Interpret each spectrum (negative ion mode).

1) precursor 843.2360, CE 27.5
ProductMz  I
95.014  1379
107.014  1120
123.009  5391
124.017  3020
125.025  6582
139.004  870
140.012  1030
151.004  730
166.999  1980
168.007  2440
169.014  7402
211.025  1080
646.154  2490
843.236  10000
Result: Ion formula probably C40H43O20-.
Peak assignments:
  95.014 C5H3O2-
  124.017 C6H4O3-•
  125.025 C6H5O3-
  140.012 C6H4O4-•
  168.007 C7H4O5-•
  169.014 C7H5O5-
  211.025 C9H7O6-
  646.154 C30H30O16-•
  843.236 precursor

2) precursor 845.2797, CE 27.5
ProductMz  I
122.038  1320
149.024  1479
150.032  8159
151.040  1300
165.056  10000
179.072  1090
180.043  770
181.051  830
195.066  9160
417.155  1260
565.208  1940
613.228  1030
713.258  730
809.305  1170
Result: [M+Cl]- of C42H50O16; a weak lead is COc1ccc(C(O)C(CO)Oc2c(OC)cc(C3OCC4C(c5cc(OC)c(OC(CO)C(O)c6ccc(O)c(OC)c6)c(OC)c5)OCC34)cc2OC)cc1O or something close to it.
Peak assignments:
  122.038 C7H6O2-•
  149.024 C8H5O3-
  150.032 C8H6O3-•
  151.040 C8H7O3-
  165.056 C9H9O3-
  179.072 C10H11O3-
  181.051 C9H9O4-
  195.066 C10H11O4-
  713.258 C34H46ClO14-
  809.305 C42H49O16- (HCl lost)

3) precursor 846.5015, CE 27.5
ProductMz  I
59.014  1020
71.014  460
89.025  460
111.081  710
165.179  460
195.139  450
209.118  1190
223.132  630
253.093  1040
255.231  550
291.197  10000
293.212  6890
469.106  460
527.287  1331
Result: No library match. No formula scored well. Fragments with one fitting formula: 111.081 C7H11O-, 59.014 C2H3O2-.

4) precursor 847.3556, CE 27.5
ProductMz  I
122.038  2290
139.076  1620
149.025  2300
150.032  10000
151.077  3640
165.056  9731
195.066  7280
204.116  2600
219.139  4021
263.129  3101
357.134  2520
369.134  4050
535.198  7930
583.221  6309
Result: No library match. No formula scored well.

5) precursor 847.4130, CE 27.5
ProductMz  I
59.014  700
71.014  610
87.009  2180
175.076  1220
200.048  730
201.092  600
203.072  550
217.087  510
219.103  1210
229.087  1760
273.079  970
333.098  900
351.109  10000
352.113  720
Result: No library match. No formula scored well. Fragments with one fitting formula: 87.009 C3H3O3-, 71.014 C3H3O2-, 59.014 C2H3O2-.

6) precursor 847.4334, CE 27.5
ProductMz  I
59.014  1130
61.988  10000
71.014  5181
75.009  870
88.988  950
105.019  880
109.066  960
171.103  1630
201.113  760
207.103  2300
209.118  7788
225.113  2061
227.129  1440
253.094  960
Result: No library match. No formula scored well. Fragments with one fitting formula: 171.103 C9H15O3-, 109.066 C7H9O-, 105.019 C3H5O4-, 75.009 C2H3O3-, 71.014 C3H3O2-, 59.014 C2H3O2-.

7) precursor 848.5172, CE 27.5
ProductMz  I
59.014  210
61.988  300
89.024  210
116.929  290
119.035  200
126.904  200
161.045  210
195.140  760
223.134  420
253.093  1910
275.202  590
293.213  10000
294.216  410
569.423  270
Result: Ion formula probably C46H74NO13-.
Peak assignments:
  195.140 C12H19O2-
  223.134 C13H19O3-
  253.093 C9H17O8-
  275.202 C18H27O2-
  293.213 C18H29O3-

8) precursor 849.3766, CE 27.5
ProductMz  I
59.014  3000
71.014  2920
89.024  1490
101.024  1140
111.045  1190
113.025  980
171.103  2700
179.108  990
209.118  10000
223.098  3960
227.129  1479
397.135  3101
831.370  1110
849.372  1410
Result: Ion C39H61O20-, likely [M-H]- of C39H62O20; structure open.
Peak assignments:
  59.014 C2H3O2-
  71.014 C3H3O2-
  89.024 C3H5O3-
  101.024 C4H5O3-
  111.045 C6H7O2-
  113.025 C5H5O3-
  171.103 C9H15O3-
  179.108 C11H15O2-
  209.118 C12H17O3-
  223.098 C12H15O4-
  227.129 C12H19O4-
  397.135 C15H25O12-
  831.370 C39H59O19- (H2O lost)
  849.372 precursor

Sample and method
Species named by the depositors: Stachyurus yunnanensis
Mass spectrometer: Q Exactive
Study: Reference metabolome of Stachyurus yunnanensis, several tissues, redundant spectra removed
